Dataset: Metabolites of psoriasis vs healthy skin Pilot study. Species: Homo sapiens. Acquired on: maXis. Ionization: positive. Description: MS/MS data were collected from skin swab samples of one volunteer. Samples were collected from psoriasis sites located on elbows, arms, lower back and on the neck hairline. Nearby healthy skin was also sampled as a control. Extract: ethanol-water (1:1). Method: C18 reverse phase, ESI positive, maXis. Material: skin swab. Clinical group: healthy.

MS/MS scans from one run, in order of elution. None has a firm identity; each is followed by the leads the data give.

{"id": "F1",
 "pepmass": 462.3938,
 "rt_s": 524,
 "peak_list": [[138.091, 8, "C8H12NO+"], [139.075, 11, "C8H11O2+"], [152.071, 8, "C8H10NO2+"], [154.087, 35, "C8H12NO2+"], [156.099, 8], [163.072, 8], [164.071, 28, "C9H10NO2+"], [178.128, 10], [180.102, 22, "C10H14NO2+"], [181.088, 8], [192.107, 8], [200.113, 8], [207.136, 8], [416.381, 12], [426.377, 11], [429.401, 8], [443.190, 8], [444.383, 100, "C29H50NO2+"], [445.384, 19], [446.381, 10], [447.385, 11], [462.396, 69, "precursor"]]}
Result: Best ion formula, uncertain: C29H52NO3+.

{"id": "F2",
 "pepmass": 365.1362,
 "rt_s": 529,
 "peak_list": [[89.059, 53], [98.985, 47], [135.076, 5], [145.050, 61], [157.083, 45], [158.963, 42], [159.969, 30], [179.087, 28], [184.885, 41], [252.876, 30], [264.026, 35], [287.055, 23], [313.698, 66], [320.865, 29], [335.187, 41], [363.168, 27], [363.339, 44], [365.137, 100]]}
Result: Fragments with one fitting formula: 145.050 C6H9O4+, 89.059 C4H9O2+. Possible markers: 89.059 (polyethylene glycol unit). Formula: undetermined. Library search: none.

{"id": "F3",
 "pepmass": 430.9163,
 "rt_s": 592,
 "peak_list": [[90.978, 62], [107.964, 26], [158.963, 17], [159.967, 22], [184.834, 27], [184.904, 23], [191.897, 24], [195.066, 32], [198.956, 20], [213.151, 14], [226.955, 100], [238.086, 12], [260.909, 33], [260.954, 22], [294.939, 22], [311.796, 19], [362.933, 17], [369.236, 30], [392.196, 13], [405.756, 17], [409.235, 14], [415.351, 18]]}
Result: Reads as inorganic or metal-containing ion.

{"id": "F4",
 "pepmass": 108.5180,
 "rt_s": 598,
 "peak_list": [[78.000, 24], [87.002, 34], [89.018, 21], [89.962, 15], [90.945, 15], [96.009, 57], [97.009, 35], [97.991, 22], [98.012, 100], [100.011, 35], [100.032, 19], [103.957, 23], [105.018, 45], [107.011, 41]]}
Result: Formula: undetermined. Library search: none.
